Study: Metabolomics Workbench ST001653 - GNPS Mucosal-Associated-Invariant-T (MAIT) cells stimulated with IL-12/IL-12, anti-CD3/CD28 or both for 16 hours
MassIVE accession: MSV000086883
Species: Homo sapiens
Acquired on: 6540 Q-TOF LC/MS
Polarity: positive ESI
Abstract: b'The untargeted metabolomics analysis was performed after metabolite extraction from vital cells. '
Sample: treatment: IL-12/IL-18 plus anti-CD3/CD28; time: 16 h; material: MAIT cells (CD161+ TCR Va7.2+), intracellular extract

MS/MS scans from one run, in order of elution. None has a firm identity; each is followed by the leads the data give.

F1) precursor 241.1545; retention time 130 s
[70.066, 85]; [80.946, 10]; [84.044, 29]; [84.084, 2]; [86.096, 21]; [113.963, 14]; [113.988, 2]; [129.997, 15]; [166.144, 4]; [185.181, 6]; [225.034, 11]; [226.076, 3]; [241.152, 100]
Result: Formula candidates: C12H21N2O3+ (45% of fragment height). By mass alone: 86.096 C5H12N+, 84.044 C4H6NO+, 70.066 C4H8N+. Often a marker: 86.096 (leucine or isoleucine immonium), 84.044 (glutamate or glutamine fragment), 70.066 (proline immonium); isomers are possible.

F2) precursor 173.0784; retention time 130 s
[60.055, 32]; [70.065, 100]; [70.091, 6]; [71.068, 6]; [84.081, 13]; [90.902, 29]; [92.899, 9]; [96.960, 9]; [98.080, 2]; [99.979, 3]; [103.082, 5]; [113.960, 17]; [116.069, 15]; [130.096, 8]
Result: Reads as inorganic or metal-containing ion. A better scan would help confirm this.

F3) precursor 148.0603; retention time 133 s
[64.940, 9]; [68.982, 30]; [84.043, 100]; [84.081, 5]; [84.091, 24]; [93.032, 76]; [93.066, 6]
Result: Composition C5H10NO4+; not identified further. Some main peaks are unassigned, so the spectrum may be mixed.

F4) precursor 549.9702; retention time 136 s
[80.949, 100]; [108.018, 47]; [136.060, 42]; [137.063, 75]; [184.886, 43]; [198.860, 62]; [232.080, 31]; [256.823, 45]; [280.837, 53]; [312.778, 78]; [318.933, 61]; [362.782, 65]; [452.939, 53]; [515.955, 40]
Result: Reads as inorganic or metal-containing ion.

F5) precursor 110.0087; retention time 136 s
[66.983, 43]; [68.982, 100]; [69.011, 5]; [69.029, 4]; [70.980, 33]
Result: Reads as inorganic or metal-containing ion.

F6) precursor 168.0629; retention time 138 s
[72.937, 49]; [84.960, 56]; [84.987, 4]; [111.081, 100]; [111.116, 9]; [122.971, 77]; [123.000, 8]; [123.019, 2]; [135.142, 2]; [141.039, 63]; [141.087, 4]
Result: Composition C6H11NNaO3+; not identified further. Another ion of the same compound would help confirm this. Some main peaks are unassigned, so the spectrum may be mixed.

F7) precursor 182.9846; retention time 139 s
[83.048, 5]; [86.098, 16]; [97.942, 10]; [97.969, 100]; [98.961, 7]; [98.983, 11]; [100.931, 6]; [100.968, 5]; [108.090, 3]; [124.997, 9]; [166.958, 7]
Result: Reads as inorganic or metal-containing ion.

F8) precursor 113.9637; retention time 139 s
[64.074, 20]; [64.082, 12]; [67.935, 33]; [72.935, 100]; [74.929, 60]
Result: Reads as inorganic or metal-containing ion.

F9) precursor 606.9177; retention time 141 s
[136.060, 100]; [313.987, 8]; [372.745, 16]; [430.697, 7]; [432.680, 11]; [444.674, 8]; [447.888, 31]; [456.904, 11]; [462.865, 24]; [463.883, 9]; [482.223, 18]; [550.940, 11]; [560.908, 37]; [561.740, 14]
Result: Reads as inorganic or metal-containing ion.

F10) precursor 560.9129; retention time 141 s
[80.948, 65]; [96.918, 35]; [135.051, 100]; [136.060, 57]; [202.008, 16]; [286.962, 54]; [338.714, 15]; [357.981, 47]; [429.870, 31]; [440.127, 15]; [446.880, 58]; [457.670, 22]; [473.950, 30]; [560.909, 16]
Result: Reads as inorganic or metal-containing ion.

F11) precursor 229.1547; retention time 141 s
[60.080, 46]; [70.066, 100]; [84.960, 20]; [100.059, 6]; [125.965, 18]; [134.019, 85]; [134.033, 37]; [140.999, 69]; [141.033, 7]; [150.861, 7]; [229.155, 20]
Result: Composition C11H21N2O3+; not identified further. A better scan would help confirm this. Some main peaks are unassigned, so the spectrum may be mixed.

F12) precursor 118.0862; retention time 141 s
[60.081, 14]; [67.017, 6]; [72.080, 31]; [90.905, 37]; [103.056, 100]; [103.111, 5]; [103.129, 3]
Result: Tentative composition C5H12NO2+. Some main peaks are unassigned, so the spectrum may be mixed.

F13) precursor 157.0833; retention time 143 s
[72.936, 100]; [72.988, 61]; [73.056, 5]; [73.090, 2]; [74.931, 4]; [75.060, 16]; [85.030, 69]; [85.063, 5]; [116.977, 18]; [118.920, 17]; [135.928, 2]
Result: Reads as inorganic or metal-containing ion. A better scan would help confirm this.

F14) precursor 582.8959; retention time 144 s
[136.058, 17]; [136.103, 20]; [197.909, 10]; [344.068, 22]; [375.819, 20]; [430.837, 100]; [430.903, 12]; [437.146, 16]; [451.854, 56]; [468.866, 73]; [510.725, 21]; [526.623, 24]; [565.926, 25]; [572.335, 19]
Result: Reads as inorganic or metal-containing ion.

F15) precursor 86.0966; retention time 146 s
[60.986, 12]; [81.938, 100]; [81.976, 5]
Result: Composition C5H12N+; not identified further. A better scan would help confirm this. Some main peaks are unassigned, so the spectrum may be mixed.
